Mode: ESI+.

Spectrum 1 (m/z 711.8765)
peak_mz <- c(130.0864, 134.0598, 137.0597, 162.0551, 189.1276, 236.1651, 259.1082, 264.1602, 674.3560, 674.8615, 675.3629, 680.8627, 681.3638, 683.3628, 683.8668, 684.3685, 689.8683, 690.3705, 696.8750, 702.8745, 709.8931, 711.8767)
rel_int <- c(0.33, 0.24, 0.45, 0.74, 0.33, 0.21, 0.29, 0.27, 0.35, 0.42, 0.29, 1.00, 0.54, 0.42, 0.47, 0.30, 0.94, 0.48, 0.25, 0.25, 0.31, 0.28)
No confident formula. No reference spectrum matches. Elutes at 461 s.

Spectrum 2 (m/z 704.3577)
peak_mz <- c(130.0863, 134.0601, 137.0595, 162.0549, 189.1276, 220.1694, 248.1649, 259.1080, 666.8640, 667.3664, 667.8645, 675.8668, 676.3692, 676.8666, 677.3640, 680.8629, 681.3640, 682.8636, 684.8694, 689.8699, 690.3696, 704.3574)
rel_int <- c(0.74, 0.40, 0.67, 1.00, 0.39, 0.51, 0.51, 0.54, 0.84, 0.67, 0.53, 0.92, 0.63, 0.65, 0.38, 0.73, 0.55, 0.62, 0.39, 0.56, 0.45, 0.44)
No confident formula. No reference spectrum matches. Elutes at 461 s.

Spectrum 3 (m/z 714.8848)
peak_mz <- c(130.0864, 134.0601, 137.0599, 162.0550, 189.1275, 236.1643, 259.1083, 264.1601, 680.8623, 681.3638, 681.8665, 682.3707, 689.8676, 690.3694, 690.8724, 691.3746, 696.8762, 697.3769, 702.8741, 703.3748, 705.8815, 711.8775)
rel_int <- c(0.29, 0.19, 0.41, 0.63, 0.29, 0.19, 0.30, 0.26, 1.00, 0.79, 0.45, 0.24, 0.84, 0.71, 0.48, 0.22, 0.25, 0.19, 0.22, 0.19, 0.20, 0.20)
Mass differences fit H2O to 696.8762. No confident formula. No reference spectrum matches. Elutes at 460 s.

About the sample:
Species: Corallistidae (sponge)
Method: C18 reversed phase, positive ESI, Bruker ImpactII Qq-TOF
Material: frozen sponge tissue
Setting: Solomon Islands
Extract: dichloromethane-methanol (1:1)
Data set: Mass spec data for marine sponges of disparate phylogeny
Tags: Marine sponge, Natural products
